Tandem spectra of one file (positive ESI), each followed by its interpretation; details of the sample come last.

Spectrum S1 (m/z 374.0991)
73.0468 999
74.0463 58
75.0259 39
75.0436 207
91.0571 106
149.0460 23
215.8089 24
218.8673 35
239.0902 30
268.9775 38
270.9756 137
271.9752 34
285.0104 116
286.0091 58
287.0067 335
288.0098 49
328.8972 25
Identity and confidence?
Reads as metal adduct ion. Confidence 0.53. Observed at 28 s.

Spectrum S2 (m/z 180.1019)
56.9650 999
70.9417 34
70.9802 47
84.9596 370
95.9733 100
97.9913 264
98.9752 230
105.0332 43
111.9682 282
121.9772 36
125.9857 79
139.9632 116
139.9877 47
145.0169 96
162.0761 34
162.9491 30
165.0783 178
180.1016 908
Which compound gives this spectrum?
C10H14NO2+; most likely C10H13NO2 as [M+H]+. No structure assigned. Much of the strong signal is not assigned to this ion. Observed at 71 s.

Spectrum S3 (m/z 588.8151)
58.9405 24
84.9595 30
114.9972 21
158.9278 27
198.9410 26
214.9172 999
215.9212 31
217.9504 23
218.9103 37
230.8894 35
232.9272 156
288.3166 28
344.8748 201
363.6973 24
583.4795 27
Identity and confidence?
Reads as inorganic or metal-containing ion. Confidence 0.80. Observed at 56 s.

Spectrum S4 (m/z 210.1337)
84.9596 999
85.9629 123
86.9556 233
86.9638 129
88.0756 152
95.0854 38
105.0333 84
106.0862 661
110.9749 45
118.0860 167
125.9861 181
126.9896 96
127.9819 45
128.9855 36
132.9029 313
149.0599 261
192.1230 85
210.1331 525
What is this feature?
Ion formula probably C8H20NO5+. The call may need more than this one scan. Much of the strong signal is not assigned to this ion. Observed at 72 s.

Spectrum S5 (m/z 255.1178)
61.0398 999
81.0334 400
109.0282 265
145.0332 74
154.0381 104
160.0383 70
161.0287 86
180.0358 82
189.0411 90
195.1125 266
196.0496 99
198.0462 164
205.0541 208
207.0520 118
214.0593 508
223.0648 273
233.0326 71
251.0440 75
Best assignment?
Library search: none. No formula scored well. By mass alone: 109.0282 C6H5O2+, 81.0334 C5H5O+. Observed at 80 s.

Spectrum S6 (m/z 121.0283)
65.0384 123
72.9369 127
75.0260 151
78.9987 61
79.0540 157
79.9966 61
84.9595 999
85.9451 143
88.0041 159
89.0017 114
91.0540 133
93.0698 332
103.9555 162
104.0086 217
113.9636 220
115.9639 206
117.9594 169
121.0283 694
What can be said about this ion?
Ion formula probably C7H5O2+. Much of the strong signal is not assigned to this ion. Observed at 28 s.

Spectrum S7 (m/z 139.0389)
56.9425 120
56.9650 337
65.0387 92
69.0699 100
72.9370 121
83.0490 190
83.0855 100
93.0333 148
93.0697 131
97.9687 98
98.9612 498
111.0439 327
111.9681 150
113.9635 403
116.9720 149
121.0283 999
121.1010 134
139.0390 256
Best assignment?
Ion formula probably C7H7O3+. Another ion of the same compound would help confirm this. Observed at 27 s.

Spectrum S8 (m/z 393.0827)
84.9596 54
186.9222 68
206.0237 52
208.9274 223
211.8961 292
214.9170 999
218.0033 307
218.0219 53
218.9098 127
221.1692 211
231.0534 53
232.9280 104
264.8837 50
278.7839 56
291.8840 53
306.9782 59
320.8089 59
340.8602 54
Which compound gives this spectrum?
Reads as inorganic or metal-containing ion. Confidence 0.65. Observed at 65 s.

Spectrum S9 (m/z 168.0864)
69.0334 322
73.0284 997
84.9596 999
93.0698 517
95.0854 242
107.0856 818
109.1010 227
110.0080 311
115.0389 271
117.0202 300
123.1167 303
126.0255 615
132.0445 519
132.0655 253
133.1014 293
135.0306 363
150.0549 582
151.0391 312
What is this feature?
Ion formula probably C5H14NO5+. Much of the strong signal is not assigned to this ion. Observed at 80 s.

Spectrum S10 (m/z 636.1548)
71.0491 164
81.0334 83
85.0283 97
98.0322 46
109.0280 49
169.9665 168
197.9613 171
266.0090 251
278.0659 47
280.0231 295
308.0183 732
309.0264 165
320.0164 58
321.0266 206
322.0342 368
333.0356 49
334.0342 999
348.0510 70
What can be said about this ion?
Ion formula probably C28H30NO16+. Confidence 0.51. Observed at 84 s.
Annotated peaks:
348.0510: C19H10NO6+
278.0659: C13H12NO6+
109.0280: C6H5O2+
85.0283: C4H5O2+
81.0334: C5H5O+
71.0491: C4H7O+

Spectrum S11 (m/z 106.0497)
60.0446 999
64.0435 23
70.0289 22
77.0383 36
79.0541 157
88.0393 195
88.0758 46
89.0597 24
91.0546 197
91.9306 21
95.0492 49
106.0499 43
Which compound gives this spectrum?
[M+H]+ of C3H7NO3, probably SERINE, NC(CO)C(=O)O. Likely class: Carboxylic acids and derivatives. Confidence 0.87. Observed at 82 s.
Candidates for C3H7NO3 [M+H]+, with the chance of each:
SERINE, NC(CO)C(=O)O: 0.87
not listed: 0.13
Annotated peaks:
106.0499: C3H8NO3+ precursor
88.0393: C3H6NO2+ loss of H2O
60.0446: C2H6NO+ loss of CH2O2

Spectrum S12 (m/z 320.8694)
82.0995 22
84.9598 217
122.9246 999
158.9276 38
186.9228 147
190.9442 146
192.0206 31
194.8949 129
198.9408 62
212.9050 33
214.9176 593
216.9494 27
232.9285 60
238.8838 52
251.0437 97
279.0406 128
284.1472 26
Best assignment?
Reads as inorganic or metal-containing ion. Confidence 0.80. Observed at 70 s.

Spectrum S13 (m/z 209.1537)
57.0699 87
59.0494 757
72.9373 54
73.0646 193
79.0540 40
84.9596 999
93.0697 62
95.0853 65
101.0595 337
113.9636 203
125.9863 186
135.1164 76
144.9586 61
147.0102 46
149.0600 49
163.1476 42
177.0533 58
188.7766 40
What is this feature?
Ion formula C13H21O2+; adduct and structure open. Much of the strong signal is not assigned to this ion. Observed at 30 s.

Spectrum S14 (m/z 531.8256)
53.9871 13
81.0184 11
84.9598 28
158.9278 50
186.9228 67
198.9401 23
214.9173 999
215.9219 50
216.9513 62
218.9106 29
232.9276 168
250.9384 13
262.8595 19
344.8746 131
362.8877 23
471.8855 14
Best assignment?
Reads as inorganic or metal-containing ion. Confidence 0.80. Observed at 58 s.

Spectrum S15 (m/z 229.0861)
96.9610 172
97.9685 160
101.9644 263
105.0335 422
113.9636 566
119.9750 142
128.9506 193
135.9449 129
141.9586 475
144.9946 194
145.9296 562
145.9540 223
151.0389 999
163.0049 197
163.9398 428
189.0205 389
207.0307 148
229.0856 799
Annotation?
Ion formula probably C14H13O3+. Much of the strong signal is not assigned to this ion. Observed at 24 s.

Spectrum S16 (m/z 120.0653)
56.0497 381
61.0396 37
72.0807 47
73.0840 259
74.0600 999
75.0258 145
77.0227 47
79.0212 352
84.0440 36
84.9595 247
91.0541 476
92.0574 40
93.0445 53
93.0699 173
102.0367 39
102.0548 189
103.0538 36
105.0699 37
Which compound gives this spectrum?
[M+H]+ of C4H9NO3, probably threonine, CC(O)C(N)C(=O)O. Much of the strong signal is not assigned to this ion. Observed at 83 s.

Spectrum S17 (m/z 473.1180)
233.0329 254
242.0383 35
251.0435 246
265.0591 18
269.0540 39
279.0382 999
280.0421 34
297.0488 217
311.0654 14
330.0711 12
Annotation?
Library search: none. Formula candidates: C18H27NaO11P+, score 0.34. Observed at 74 s.

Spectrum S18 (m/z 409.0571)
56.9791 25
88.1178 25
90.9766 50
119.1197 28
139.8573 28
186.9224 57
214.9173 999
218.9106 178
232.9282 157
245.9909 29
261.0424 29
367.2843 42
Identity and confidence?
Reads as inorganic or metal-containing ion. Confidence 0.65. Observed at 69 s.

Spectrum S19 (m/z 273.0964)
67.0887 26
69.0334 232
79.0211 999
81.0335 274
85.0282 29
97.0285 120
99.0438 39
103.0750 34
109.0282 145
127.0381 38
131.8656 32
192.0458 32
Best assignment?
Ion formula probably C12H17O7+. Another ion of the same compound would help confirm this. Much of the strong signal is not assigned to this ion. Observed at 81 s.

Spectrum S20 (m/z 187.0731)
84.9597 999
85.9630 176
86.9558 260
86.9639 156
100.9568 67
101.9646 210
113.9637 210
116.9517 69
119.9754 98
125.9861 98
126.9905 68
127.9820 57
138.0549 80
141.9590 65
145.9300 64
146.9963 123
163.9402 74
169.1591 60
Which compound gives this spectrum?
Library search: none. No formula scored well. By mass alone: 138.0549 C7H8NO2+. Observed at 71 s.

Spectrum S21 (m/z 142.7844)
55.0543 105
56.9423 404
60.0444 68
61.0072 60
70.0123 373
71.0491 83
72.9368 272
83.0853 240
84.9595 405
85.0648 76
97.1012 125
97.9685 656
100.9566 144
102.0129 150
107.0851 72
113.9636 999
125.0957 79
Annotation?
Reads as inorganic or metal-containing ion. Confidence 0.80. Observed at 19 s.

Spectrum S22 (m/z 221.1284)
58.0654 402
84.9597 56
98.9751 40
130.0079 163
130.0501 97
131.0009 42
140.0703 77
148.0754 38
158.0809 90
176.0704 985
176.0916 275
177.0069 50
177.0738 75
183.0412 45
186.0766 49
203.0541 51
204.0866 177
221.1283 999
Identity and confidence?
C12H17N2O2+; most likely C12H16N2O2 as [M+H]+. No structure assigned. Confidence 0.82. Observed at 74 s.
Annotated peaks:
221.1283: C12H17N2O2+ precursor
176.0704: C10H10NO2+ loss of C2H7N
140.0703: C7H10NO2+ loss of C5H7N
58.0654: C3H8N+

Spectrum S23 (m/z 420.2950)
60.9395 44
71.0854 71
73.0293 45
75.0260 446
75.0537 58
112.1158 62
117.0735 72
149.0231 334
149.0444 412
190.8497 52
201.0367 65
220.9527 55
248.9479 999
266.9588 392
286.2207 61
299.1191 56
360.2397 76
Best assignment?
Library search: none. No formula scored well. By mass alone: 149.0444 C5H9O5+, 71.0854 C5H11+. Observed at 22 s.

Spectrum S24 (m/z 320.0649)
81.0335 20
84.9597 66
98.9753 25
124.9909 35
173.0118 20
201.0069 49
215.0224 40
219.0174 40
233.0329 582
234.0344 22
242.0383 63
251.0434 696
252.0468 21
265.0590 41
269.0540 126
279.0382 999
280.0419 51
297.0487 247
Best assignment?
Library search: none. Formula candidates: C8H20NO8P2+, score 0.18. Observed at 73 s.

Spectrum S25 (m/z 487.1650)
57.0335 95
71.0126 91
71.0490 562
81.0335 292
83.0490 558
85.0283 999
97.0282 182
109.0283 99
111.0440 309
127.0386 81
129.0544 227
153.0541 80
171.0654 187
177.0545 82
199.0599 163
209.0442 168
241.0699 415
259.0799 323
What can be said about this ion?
C18H31O15+; most likely C18H30O15 as [M+H]+. No structure assigned. Likely class: Organooxygen compounds. Confidence 0.86. Observed at 84 s.
Annotated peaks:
259.0799: C11H15O7+
241.0699: C11H13O6+
209.0442: C10H9O5+
199.0599: C9H11O5+
177.0545: C10H9O3+
171.0654: C8H11O4+
153.0541: C8H9O3+
129.0544: C6H9O3+
127.0386: C6H7O3+
111.0440: C6H7O2+
109.0283: C6H5O2+
97.0282: C5H5O2+
85.0283: C4H5O2+
83.0490: C5H7O+
81.0335: C5H5O+
71.0490: C4H7O+
71.0126: C3H3O2+
57.0335: C3H5O+

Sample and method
Listed for the study as a whole: Aspergillaceae sp., Meruliaceae sp.
Acquired on: Q Exactive Plus
Material: unwetted wood shavings
Extract: 50/50 methanol/water
Data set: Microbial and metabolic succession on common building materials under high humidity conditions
